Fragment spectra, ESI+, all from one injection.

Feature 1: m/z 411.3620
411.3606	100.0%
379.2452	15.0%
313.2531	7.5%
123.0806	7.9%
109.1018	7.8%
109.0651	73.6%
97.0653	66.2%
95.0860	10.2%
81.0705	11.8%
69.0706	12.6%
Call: Formula candidates: C29H47O+ (91% of fragment height). If C29H47O+: fragments: 313.2531 C22H33O+, 123.0806 C8H11O+, 109.1018 C8H13+, 109.0651 C7H9O+, 97.0653 C6H9O+, 95.0860 C7H11+, 81.0705 C6H9+, 69.0706 C5H9+. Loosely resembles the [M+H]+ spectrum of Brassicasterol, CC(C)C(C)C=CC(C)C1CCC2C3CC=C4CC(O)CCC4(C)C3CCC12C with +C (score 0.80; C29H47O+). The spectrum may be mixed. Retention 6.6 min. Collision energy 40.

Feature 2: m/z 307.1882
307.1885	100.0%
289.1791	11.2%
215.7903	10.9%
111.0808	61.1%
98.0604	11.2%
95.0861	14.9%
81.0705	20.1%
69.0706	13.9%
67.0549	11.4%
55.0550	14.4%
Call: Fragments with one fitting formula: 111.0808 C7H11O+, 98.0604 C5H8NO+, 95.0861 C7H11+, 81.0705 C6H9+, 69.0706 C5H9+, 67.0549 C5H7+, 55.0550 C4H7+. The spectrum may be mixed. Retention 6.5 min. Collision energy 40.

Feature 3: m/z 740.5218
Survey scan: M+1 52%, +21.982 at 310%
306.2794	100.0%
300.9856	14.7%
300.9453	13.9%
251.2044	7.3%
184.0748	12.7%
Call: [M+H]+ of C41H74NO8P; probably LNAPE 18:2/N-18:2, CCCCCC=CCC=CCCCCCCCC(=O)NCCOP(=O)(O)OCC(O)COC(=O)CCCCCCCC=CCC=CCCCCC or a near isomer. Retention 6.6 min. Collision energy 40.
Ranked candidates for C41H74NO8P [M+H]+: 42% LNAPE 18:2/N-18:2, CCCCCC=CCC=CCCCCCCCC(=O)NCCOP(=O)(O)OCC(O)COC(=O)CCCCCCCC=CCC=CCCCCC; 14% CCCCCC=CCC=CCCCCCCCC(=O)NCCOP(=O)(O)OCC(O)COC(=O)CCCCCCCC=CC=CCCCCCC; 44% none of these
Peaks: 306.2794: C20H36NO+; 184.0748: C5H15NO4P+

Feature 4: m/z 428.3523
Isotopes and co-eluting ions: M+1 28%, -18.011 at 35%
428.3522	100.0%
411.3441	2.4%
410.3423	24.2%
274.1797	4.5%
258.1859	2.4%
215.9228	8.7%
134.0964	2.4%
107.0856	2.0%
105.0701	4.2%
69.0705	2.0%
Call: Ion formula probably C28H46NO2+. Retention 6.6 min. Collision energy 40.
Peaks: 428.3522: C28H46NO2+ (precursor); 410.3423: C28H44NO+ loss of H2O; 274.1797: C17H24NO2+ loss of C11H22; 258.1859: C17H24NO+ loss of C11H22O; 134.0964: C9H12N+; 107.0856: C8H11+; 105.0701: C8H9+; 69.0705: C5H9+

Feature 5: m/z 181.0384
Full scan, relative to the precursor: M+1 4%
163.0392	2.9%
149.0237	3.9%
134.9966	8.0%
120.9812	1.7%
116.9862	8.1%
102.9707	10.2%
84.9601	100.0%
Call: Reads as inorganic or metal-containing ion. Retention 6.6 min. Collision energy 40.

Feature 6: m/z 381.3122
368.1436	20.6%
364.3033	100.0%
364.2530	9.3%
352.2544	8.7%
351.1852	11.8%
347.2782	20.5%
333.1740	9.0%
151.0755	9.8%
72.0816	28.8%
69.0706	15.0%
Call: Ion formula probably C22H41N2O3+. This ion alone may not settle the call. Some main peaks are unassigned, so the spectrum may be mixed. The spectrum may be mixed. Retention 6.6 min. Collision energy 40.

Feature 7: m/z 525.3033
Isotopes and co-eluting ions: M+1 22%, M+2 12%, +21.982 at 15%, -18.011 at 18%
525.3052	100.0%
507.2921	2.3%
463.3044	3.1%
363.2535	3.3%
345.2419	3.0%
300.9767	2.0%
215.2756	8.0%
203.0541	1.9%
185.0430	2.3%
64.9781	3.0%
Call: The ion is C26H46NaO9+. This scan alone may not settle the call. Retention 6.5 min. Collision energy 40.

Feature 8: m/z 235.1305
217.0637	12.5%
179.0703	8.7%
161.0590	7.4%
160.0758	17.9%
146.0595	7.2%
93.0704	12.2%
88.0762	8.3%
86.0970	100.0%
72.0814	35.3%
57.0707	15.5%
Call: Fragments with one fitting formula: 93.0704 C7H9+, 88.0762 C4H10NO+, 86.0970 C5H12N+, 72.0814 C4H10N+, 57.0707 C4H9+. Commonly read as 86.0970 (leucine or isoleucine immonium), though other structures fit. The spectrum may be mixed. Retention 6.6 min. Collision energy 40.

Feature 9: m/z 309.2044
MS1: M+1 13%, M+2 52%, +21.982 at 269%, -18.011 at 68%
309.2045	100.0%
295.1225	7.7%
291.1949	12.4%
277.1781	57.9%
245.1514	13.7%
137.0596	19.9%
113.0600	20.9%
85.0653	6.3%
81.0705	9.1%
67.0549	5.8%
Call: Precursor loses H2O to 291.1949, CH4O to 277.1781. Fragments with one fitting formula: 113.0600 C6H9O2+, 85.0653 C5H9O+, 81.0705 C6H9+, 67.0549 C5H7+. Retention 6.6 min. Collision energy 40.

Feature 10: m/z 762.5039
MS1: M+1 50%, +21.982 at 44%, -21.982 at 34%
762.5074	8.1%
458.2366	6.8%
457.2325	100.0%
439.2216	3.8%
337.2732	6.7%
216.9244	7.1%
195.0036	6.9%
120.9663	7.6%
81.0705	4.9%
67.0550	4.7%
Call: Tentatively LNAPE 18:2/N-18:2, CCCCCC=CCC=CCCCCCCCC(=O)NCCOP(=O)(O)OCC(O)COC(=O)CCCCCCCC=CCC=CCCCCC or a related isomer (C41H74NO8P, [M+Na]+). Likely class: Glycerophospholipids. Retention 6.5 min. Collision energy 40.
Ranked candidates for C41H74NO8P [M+Na]+: 55% LNAPE 18:2/N-18:2, CCCCCC=CCC=CCCCCCCCC(=O)NCCOP(=O)(O)OCC(O)COC(=O)CCCCCCCC=CCC=CCCCCC; 45% none of these
Peaks: 762.5074: C41H74NNaO8P+ (precursor); 457.2325: C21H39NaO7P+; 337.2732: C19H38NaO3+; 195.0036: C3H9NaO6P+; 81.0705: C6H9+; 67.0550: C5H7+

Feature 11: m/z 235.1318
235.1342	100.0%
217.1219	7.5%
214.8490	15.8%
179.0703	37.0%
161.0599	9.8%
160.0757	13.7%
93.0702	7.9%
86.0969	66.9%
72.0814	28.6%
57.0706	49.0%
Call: Precursor loses C4H8 to 179.0703. Fragments with one fitting formula: 93.0702 C7H9+, 86.0969 C5H12N+, 72.0814 C4H10N+, 57.0706 C4H9+. Commonly read as 86.0969 (leucine or isoleucine immonium), though other structures fit. The spectrum may be mixed. Retention 6.6 min. Collision energy 40.

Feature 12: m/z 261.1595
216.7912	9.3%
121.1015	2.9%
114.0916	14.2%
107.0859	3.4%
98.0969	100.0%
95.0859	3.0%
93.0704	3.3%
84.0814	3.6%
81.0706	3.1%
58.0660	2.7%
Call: Formula candidates: C15H21N2O2+ (83% of fragment height). Top candidate: [M+H]+ of C15H20N2O2. If C15H21N2O2+: assigned ions: 114.0916 C6H12NO+, 98.0969 C6H12N+. The spectrum may be mixed. Retention 6.5 min. Collision energy 40.

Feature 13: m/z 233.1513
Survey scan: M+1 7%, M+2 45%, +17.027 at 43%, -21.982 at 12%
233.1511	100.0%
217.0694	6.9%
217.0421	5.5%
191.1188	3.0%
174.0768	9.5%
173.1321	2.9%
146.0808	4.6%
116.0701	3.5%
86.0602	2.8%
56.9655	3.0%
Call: Fragments with one fitting formula: 174.0768 C7H12NO4+, 86.0602 C4H8NO+. Retention 6.6 min. Collision energy 40.

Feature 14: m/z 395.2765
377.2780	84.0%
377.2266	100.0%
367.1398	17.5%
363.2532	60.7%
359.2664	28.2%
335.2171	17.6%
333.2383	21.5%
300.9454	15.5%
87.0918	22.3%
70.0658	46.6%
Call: Fragments with one fitting formula: 87.0918 C4H11N2+, 70.0658 C4H8N+. Commonly read as 70.0658 (proline immonium), though other structures fit. The spectrum may be mixed. Retention 6.6 min. Collision energy 40.

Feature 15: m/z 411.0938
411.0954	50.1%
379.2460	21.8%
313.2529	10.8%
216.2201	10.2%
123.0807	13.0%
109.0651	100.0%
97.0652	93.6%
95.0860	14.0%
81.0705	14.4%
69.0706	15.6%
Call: Fragments with one fitting formula: 123.0807 C8H11O+, 109.0651 C7H9O+, 97.0652 C6H9O+, 95.0860 C7H11+, 81.0705 C6H9+, 69.0706 C5H9+. Formula candidates: C18H19O11+ (82% of fragment height); C19H15N4O7+ (82% of fragment height). The spectrum may be mixed. Retention 6.6 min. Collision energy 40.

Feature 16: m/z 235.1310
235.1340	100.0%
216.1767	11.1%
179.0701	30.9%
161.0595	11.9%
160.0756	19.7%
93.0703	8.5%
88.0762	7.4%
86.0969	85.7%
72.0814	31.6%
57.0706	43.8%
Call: Fragments with one fitting formula: 93.0703 C7H9+, 88.0762 C4H10NO+, 86.0969 C5H12N+, 72.0814 C4H10N+, 57.0706 C4H9+. Commonly read as 86.0969 (leucine or isoleucine immonium), though other structures fit. The spectrum may be mixed. Retention 6.6 min. Collision energy 40.

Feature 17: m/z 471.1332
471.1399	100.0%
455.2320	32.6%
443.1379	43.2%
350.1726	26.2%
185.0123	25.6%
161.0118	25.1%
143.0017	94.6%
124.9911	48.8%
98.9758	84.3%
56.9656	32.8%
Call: Unassigned. The spectrum may be mixed. Retention 6.5 min. Collision energy 40.

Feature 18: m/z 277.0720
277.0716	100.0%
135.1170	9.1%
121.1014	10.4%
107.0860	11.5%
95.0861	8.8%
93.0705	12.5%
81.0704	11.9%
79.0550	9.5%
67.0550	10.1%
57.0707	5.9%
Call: Ion formula probably C14H13O6+. This spectrum alone may not be enough to confirm it. Retention 6.5 min. Collision energy 40.

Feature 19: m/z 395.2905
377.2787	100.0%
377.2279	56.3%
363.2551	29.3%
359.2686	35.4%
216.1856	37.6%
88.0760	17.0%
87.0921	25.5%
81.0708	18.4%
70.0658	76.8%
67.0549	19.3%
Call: Ion formula probably C22H39N2O4+. The spectrum may be mixed. Retention 6.5 min. Collision energy 40.

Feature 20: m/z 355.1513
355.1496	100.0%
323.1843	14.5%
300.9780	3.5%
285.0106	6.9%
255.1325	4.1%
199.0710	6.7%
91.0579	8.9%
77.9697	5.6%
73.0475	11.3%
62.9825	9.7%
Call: Unknown. The spectrum may be mixed. Retention 6.6 min. Collision energy 40.

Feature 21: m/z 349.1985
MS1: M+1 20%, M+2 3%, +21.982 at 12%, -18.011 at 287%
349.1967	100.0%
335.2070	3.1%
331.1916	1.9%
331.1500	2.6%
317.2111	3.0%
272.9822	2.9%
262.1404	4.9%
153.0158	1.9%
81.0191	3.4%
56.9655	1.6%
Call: No confident match or formula. Retention 6.6 min. Collision energy 40.

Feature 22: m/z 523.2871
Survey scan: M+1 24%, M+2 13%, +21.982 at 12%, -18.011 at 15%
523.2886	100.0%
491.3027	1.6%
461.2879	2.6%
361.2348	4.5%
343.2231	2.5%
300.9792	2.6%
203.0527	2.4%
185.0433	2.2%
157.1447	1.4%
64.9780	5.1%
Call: Ion formula probably C26H44NaO9+. Retention 6.6 min. Collision energy 40.

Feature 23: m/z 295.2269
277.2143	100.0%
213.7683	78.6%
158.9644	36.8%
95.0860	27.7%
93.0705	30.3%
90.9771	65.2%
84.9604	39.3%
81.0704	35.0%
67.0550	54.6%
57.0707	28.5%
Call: The ion is C18H31O3+. The spectrum may be mixed. Retention 6.5 min. Collision energy 40.

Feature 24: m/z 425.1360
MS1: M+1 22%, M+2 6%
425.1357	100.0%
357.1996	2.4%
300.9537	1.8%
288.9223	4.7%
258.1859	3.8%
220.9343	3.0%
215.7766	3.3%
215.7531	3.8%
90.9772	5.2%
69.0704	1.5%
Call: The ion is C22H26KO6+. This ion alone may not settle the call. Retention 6.5 min. Collision energy 40.

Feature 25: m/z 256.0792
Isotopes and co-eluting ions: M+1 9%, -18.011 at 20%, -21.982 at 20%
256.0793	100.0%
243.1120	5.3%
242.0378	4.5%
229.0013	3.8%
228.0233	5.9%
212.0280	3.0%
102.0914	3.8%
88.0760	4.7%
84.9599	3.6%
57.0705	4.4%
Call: Fragments with one fitting formula: 102.0914 C5H12NO+, 88.0760 C4H10NO+, 57.0705 C4H9+. Retention 6.6 min. Collision energy 40.

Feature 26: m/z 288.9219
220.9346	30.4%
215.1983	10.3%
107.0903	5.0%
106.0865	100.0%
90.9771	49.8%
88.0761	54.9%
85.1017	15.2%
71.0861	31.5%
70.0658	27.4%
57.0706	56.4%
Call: Fragments with one fitting formula: 88.0761 C4H10NO+, 85.1017 C6H13+, 71.0861 C5H11+, 70.0658 C4H8N+, 57.0706 C4H9+. Commonly read as 70.0658 (proline immonium), though other structures fit. The spectrum may be mixed. Retention 6.6 min. Collision energy 40.

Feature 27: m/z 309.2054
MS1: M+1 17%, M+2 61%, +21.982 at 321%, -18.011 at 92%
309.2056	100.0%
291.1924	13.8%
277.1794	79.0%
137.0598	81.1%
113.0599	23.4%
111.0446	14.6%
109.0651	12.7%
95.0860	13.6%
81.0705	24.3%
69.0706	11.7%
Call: C18H29O4+; most likely C18H28O4 as [M+H]+. No structure assigned. Retention 6.5 min. Collision energy 40.
Peaks: 309.2056: C18H29O4+ (precursor); 137.0598: C8H9O2+ loss of C10H20O2; 113.0599: C6H9O2+ loss of C12H20O2; 111.0446: C6H7O2+ loss of C12H22O2; 109.0651: C7H9O+; 95.0860: C7H11+; 81.0705: C6H9+; 69.0706: C5H9+

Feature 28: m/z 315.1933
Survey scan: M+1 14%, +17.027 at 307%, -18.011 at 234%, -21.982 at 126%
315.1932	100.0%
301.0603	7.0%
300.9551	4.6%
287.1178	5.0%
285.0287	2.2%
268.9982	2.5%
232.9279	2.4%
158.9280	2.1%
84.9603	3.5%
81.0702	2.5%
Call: The ion is C18H28NaO3+. This ion alone may not settle the call. Retention 6.6 min. Collision energy 40.

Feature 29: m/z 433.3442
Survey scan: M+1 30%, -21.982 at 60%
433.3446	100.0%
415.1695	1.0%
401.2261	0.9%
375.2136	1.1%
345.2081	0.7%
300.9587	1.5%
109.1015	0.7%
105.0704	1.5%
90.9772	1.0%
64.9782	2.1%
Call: Ion formula probably C29H46NaO+. This ion alone may not settle the call. Retention 6.5 min. Collision energy 40.

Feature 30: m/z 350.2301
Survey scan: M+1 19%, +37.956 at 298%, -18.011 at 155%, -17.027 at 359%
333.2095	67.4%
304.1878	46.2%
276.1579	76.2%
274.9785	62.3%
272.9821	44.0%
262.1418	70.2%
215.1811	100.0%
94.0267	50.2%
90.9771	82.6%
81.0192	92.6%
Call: Precursor loses C2H6O to 304.1878. Retention 6.5 min. Collision energy 40.

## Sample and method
Sample origin: Triticum aestivum
Mass spectrometer: Thermo Q Exactive HF-X Orbitrap
Extract: 80% methanol
Method: positive polarity, C18
Material: grain
Strain: Zhengmai 7698
Run details: chromatography: Reversed phase; Thermo Hypersil GOLD C18 (100 x 2.1mm, 1.9um); cultivar: ZM7698
Project: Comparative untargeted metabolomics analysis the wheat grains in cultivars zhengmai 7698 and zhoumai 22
